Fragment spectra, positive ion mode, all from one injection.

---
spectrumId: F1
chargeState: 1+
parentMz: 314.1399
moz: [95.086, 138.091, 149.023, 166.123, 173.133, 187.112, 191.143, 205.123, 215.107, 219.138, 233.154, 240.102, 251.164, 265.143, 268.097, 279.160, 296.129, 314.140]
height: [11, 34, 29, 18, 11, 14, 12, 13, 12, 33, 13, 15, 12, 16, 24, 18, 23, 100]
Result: Likely 2-[4-(Diethylamino)-2-hydroxybenzoyl]benzoic acid, CCN(CC)c1ccc(C(=O)c2ccccc2C(=O)O)c(O)c1 or a close isomer (C18H19NO4, [M+H]+). Class: Benzene and substituted derivatives. Elutes at 5.2 min.
Ranked candidates for C18H19NO4 [M+H]+: 2-[4-(Diethylamino)-2-hydroxybenzoyl]benzoic acid, CCN(CC)c1ccc(C(=O)c2ccccc2C(=O)O)c(O)c1 0.42 | something else 0.58
Fragment ions: 95.086 C7H11+ | 138.091 C8H12NO+ | 149.023 C8H5O3+ | 166.123 C10H16NO+ | 173.133 C13H17+ | 187.112 C13H15O+ | 205.123 C13H17O2+ | 215.107 C14H15O2+ | 240.102 C15H14NO2+ | 268.097 C16H14NO3+ | 296.129 C18H18NO3+ | 314.140 C18H20NO4+ (precursor)

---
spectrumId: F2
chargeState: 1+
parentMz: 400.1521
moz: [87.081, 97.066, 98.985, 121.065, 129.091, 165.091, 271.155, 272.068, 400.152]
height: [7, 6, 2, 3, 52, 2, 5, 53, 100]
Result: Ion formula probably C23H23NNaO4+. Elutes at 6.3 min.
Fragment ions: 87.081 C5H11O+ | 97.066 C6H9O+ | 121.065 C8H9O+ | 129.091 C7H13O2+ | 165.091 C10H13O2+ | 272.068 C16H11NNaO2+ | 400.152 C23H23NNaO4+ (precursor)

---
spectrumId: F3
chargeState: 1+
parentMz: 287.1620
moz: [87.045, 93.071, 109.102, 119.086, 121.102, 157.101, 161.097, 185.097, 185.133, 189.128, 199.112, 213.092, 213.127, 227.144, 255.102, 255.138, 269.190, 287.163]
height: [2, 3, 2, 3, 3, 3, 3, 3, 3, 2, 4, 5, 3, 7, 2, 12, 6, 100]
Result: Ion formula probably C16H24NaO3+. A better scan would help confirm this. Elutes at 5.9 min.
Fragment ions: 87.045 C4H7O2+ | 93.071 C7H9+ | 109.102 C8H13+ | 119.086 C9H11+ | 121.102 C9H13+ | 157.101 C12H13+ | 161.097 C11H13O+ | 185.097 C13H13O+ | 185.133 C14H17+ | 189.128 C13H17O+ | 199.112 C14H15O+ | 213.127 C13H18NaO+ | 227.144 C16H19O+ | 287.163 C16H24NaO3+ (precursor)

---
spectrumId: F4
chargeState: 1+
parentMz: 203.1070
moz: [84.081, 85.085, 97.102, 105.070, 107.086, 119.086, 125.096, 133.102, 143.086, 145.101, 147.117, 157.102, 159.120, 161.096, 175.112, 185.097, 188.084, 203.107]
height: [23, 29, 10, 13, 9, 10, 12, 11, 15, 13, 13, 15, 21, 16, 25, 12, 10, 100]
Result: Mass differences fit CO to 175.112, C2H2O to 161.096, CH2O2 to 157.102, C2H4O2 to 143.086. Fragments with one fitting formula: 157.102 C12H13+, 147.117 C11H15+, 145.101 C11H13+, 143.086 C11H11+, 133.102 C10H13+, 125.096 C8H13O+, 119.086 C9H11+, 107.086 C8H11+, 105.070 C8H9+, 97.102 C7H13+, 84.081 C5H10N+. Often a marker: 84.081 (lysine or pipecolate immonium); isomers are possible. Formula: undetermined. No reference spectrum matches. Elutes at 5.2 min.

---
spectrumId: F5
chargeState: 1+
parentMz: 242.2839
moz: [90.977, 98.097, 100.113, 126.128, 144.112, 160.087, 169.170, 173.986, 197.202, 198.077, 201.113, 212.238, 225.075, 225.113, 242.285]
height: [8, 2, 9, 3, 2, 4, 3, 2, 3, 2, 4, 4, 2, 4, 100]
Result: Ion formula probably C16H36N+. A better scan would help confirm this. Elutes at 14.1 min.

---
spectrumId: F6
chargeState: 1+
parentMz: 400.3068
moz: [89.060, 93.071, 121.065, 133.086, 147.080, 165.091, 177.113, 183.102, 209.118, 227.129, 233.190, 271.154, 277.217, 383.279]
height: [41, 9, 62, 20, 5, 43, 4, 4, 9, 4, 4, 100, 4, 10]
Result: [M+NH4]+ of C22H38O5, probably Triton X-45(n=4), CC(C)(C)CC(C)(C)c1ccc(OCCOCCOCCOCCO)cc1. Class: Benzene and substituted derivatives. Elutes at 6.3 min.
Ranked candidates for C22H38O5 [M+NH4]+: Triton X-45(n=4), CC(C)(C)CC(C)(C)c1ccc(OCCOCCOCCOCCO)cc1 0.79 | something else 0.21
Fragment ions: 93.071 C7H9+ | 121.065 C8H9O+ | 147.080 C10H11O+ | 165.091 C10H13O2+ | 209.118 C12H17O3+ | 271.154 C14H23O5+ | 383.279 C22H39O5+

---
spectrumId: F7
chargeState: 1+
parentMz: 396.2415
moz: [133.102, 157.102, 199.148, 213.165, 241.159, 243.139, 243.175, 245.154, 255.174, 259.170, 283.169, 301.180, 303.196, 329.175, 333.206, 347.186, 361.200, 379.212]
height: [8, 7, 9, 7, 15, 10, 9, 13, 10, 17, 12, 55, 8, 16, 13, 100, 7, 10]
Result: Fragments with one fitting formula: 157.102 C12H13+, 133.102 C10H13+. Formula: undetermined. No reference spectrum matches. Elutes at 5.6 min.

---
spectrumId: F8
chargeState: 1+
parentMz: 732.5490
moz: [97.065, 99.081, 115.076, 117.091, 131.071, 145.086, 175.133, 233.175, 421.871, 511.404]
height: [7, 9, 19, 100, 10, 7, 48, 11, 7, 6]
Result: [M+NH4]+ of C36H74O13, probably PPG (12), CC(O)COC(C)COC(C)COC(C)COC(C)COC(C)COC(C)COC(C)COC(C)COC(C)COC(C)COC(C)CO. Class: Organooxygen compounds. Elutes at 5.5 min.
Ranked candidates for C36H74O13 [M+NH4]+: PPG (12), CC(O)COC(C)COC(C)COC(C)COC(C)COC(C)COC(C)COC(C)COC(C)COC(C)COC(C)COC(C)CO 0.77 | something else 0.23
Fragment ions: 97.065 C6H9O+ | 99.081 C6H11O+ | 115.076 C6H11O2+ | 117.091 C6H13O2+ | 131.071 C6H11O3+ | 145.086 C7H13O3+ | 175.133 C9H19O3+ | 233.175 C12H25O4+

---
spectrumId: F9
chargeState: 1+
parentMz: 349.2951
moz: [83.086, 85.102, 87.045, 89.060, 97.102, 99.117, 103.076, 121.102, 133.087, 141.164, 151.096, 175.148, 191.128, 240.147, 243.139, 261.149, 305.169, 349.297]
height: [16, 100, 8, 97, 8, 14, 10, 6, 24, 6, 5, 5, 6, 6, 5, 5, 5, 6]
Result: Ion C19H41O5+, likely [M+H]+ of C19H40O5; structure open. Class: Organooxygen compounds. Elutes at 6.6 min.
Ranked candidates for C19H40O5 [M+H]+: CCCCCCCCCCOCCOCCOCCOCC(C)O (in silico) 0.08 | CCCCCCCCCCOCC(C)OCCOCCOCCO (in silico) 0.03 | CCCCCCCCCCOCCOCCOCCOCCCO (in silico) 0.03 | something else 0.86
Fragment ions: 83.086 C6H11+ | 85.102 C6H13+ | 87.045 C4H7O2+ | 97.102 C7H13+ | 99.117 C7H15+ | 103.076 C5H11O2+ | 121.102 C9H13+ | 141.164 C10H21+ | 151.096 C6H15O4+ | 175.148 C13H19+ | 191.128 C9H19O4+ | 349.297 C19H41O5+ (precursor)

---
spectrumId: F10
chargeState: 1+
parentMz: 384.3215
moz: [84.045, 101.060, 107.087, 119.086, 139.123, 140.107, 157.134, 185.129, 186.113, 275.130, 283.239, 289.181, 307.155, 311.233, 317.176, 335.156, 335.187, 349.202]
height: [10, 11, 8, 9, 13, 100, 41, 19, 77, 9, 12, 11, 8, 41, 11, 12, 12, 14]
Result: Fragments with one fitting formula: 139.123 C8H15N2+, 119.086 C9H11+, 107.087 C8H11+, 101.060 C5H9O2+, 84.045 C4H6NO+. Ranked ion formulas (unconfirmed): C21H42N3O3+ (66% of fragment height). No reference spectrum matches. Elutes at 5.2 min.

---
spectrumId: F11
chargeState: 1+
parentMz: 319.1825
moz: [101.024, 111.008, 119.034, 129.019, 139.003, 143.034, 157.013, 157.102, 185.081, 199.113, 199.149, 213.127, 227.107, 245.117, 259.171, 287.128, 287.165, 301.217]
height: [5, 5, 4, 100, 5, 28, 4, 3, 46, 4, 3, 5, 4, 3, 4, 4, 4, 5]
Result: Fragments with one fitting formula: 111.008 C5H3O3+, 101.024 C4H5O3+. Formula: undetermined. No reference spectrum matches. Elutes at 5.5 min.

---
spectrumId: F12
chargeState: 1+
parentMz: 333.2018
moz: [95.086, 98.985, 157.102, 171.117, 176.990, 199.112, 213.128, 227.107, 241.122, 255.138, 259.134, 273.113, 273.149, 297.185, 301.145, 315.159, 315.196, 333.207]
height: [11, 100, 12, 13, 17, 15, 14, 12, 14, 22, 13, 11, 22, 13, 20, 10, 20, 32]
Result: Likely calcium adduct ion: CaC15H35NO2S+. Elutes at 5.1 min.

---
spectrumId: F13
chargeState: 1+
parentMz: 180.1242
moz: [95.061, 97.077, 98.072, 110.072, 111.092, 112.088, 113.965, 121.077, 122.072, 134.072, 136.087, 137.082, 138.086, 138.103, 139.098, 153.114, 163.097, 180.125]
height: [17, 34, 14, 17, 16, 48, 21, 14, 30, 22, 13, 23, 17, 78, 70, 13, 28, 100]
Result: Ion formula probably C8H14N5+. Elutes at 12.1 min.
Fragment ions: 95.061 C5H7N2+ | 97.077 C5H9N2+ | 98.072 C4H8N3+ | 110.072 C5H8N3+ | 111.092 C6H11N2+ | 112.088 C5H10N3+ | 121.077 C7H9N2+ | 122.072 C6H8N3+ | 134.072 C7H8N3+ | 136.087 C7H10N3+ | 137.082 C6H9N4+ | 138.103 C7H12N3+ | 139.098 C6H11N4+ | 153.114 C7H13N4+ | 180.125 C8H14N5+ (precursor)

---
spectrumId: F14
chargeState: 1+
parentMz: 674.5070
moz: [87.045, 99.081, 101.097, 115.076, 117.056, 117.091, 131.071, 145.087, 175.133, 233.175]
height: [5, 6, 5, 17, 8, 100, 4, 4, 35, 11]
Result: Tentatively PPG (11), CC(O)COC(C)COC(C)COC(C)COC(C)COC(C)COC(C)COC(C)COC(C)COC(C)COC(C)CO (C33H68O12, [M+NH4]+). Class: Organooxygen compounds. Elutes at 5.2 min.
Ranked candidates for C33H68O12 [M+NH4]+: PPG (11), CC(O)COC(C)COC(C)COC(C)COC(C)COC(C)COC(C)COC(C)COC(C)COC(C)COC(C)CO 0.70 | something else 0.30
Fragment ions: 87.045 C4H7O2+ | 99.081 C6H11O+ | 101.097 C6H13O+ | 115.076 C6H11O2+ | 117.056 C5H9O3+ | 117.091 C6H13O2+ | 131.071 C6H11O3+ | 175.133 C9H19O3+

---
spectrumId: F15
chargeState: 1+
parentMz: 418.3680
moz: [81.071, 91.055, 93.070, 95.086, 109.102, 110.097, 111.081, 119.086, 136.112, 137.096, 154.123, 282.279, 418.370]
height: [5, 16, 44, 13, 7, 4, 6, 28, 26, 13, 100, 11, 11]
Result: Ion formula probably C27H48NO2+. Elutes at 10.0 min.
Fragment ions: 81.071 C6H9+ | 91.055 C7H7+ | 93.070 C7H9+ | 95.086 C7H11+ | 109.102 C8H13+ | 110.097 C7H12N+ | 111.081 C7H11O+ | 119.086 C9H11+ | 136.112 C9H14N+ | 137.096 C9H13O+ | 154.123 C9H16NO+ | 418.370 C27H48NO2+ (precursor)

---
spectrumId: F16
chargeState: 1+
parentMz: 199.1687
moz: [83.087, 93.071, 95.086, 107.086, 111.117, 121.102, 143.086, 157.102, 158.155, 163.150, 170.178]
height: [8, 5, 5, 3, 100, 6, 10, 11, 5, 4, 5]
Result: Ion C12H23O2+, likely [M+H]+ of C12H22O2; structure open. Elutes at 5.4 min.
Fragment ions: 83.087 C6H11+ | 93.071 C7H9+ | 95.086 C7H11+ | 111.117 C8H15+ | 121.102 C9H13+ | 163.150 C12H19+

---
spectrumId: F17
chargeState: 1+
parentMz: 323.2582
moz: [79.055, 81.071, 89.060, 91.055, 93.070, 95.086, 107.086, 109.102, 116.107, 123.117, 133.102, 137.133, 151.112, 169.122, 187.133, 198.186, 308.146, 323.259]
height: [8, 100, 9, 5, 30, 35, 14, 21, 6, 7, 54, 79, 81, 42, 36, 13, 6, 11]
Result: Ion C20H35O3+, likely [M+H]+ of C20H34O3; structure open. Class: Prenol lipids. Elutes at 6.6 min.
Fragment ions: 79.055 C6H7+ | 81.071 C6H9+ | 91.055 C7H7+ | 93.070 C7H9+ | 95.086 C7H11+ | 107.086 C8H11+ | 109.102 C8H13+ | 123.117 C9H15+ | 133.102 C10H13+ | 137.133 C10H17+ | 151.112 C10H15O+ | 169.122 C10H17O2+ | 187.133 C10H19O3+ | 323.259 C20H35O3+ (precursor)

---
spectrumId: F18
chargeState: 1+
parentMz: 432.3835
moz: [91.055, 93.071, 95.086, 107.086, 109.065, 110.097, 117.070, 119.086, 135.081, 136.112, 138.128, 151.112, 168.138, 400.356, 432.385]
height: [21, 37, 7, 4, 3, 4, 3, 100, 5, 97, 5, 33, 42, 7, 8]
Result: Ion C28H50NO2+, likely [M+H]+ of C28H49NO2; structure open. Elutes at 10.6 min.
Fragment ions: 91.055 C7H7+ | 93.071 C7H9+ | 95.086 C7H11+ | 119.086 C9H11+ | 135.081 C9H11O+ | 136.112 C9H14N+ | 138.128 C9H16N+ | 151.112 C10H15O+ | 168.138 C10H18NO+ | 432.385 C28H50NO2+ (precursor)

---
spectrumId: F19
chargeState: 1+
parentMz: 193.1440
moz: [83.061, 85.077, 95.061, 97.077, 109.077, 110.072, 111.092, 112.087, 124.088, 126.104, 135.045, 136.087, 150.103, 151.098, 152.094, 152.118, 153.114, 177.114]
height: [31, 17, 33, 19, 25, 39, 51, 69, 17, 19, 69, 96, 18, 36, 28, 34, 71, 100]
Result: Ion formula probably C10H17N4+. Elutes at 12.0 min.
Fragment ions: 83.061 C4H7N2+ | 85.077 C4H9N2+ | 95.061 C5H7N2+ | 97.077 C5H9N2+ | 109.077 C6H9N2+ | 110.072 C5H8N3+ | 111.092 C6H11N2+ | 112.087 C5H10N3+ | 124.088 C6H10N3+ | 126.104 C6H12N3+ | 136.087 C7H10N3+ | 150.103 C8H12N3+ | 151.098 C7H11N4+ | 152.118 C8H14N3+ | 153.114 C7H13N4+

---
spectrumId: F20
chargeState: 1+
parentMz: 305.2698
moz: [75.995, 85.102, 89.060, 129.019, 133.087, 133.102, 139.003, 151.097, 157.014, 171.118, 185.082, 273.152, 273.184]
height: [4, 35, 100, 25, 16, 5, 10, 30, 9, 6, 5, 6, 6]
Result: [M+H]+ of C17H36O4; a weak lead is 2-[2-(2-undecoxyethoxy)ethoxy]ethanol, CCCCCCCCCCCOCCOCCOCCO or something close to it. Class: Organooxygen compounds. Elutes at 6.7 min.
Ranked candidates for C17H36O4 [M+H]+: 2-[2-(2-undecoxyethoxy)ethoxy]ethanol, CCCCCCCCCCCOCCOCCOCCO 0.59 | 2-[2-[2-(8-methyldecoxy)ethoxy]ethoxy]ethanol, CCC(C)CCCCCCCOCCOCCOCCO 0.04 | 2-[2-[2-(2-methyldecoxy)ethoxy]ethoxy]ethanol, CCCCCCCCC(C)COCCOCCOCCO 0.03 | something else 0.34
Fragment ions: 85.102 C6H13+ | 133.102 C10H13+ | 151.097 C6H15O4+

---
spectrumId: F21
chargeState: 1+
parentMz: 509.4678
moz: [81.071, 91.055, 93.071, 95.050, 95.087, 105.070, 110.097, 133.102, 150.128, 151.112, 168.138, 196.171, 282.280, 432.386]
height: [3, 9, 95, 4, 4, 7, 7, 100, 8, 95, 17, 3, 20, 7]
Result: Ion formula probably C31H61N2O3+. Another ion of the same compound would help confirm this. Elutes at 10.0 min.
Fragment ions: 91.055 C7H7+ | 93.071 C7H9+ | 95.050 C6H7O+ | 105.070 C8H9+ | 110.097 C7H12N+ | 133.102 C10H13+ | 150.128 C10H16N+ | 151.112 C10H15O+ | 168.138 C10H18NO+ | 282.280 C18H36NO+ | 432.386 C28H50NO2+

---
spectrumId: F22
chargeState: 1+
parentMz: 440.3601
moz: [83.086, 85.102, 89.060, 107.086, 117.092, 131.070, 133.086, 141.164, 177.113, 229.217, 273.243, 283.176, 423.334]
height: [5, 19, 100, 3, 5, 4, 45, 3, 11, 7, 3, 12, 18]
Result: [M+NH4]+ of C22H46O7; a weak lead is CCCCCCCCCCOCCOCCOCCOCCOCCOCCO or something close to it. Class: Organooxygen compounds. Elutes at 6.1 min.
Ranked candidates for C22H46O7 [M+NH4]+: CCCCCCCCCCOCCOCCOCCOCCOCCOCCO 0.45 | CC(C)CCCCCCCOCCOCCOCCOCCOCCOCCO 0.06 | something else 0.49
Fragment ions: 83.086 C6H11+ | 85.102 C6H13+ | 89.060 C4H9O2+ | 117.092 C6H13O2+ | 131.070 C6H11O3+ | 133.086 C6H13O3+ | 177.113 C8H17O4+ | 229.217 C14H29O2+ | 283.176 C12H27O7+ | 423.334 C22H47O7+

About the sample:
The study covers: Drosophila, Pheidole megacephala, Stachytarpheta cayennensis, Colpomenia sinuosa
Acquired on: Q Exactive
Material: seawater dissolved organic matter
Latitude and longitude as deposited: 21.63 N, 158.05 W
Method: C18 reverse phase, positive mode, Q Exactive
Extract: methanol (100%)
Title: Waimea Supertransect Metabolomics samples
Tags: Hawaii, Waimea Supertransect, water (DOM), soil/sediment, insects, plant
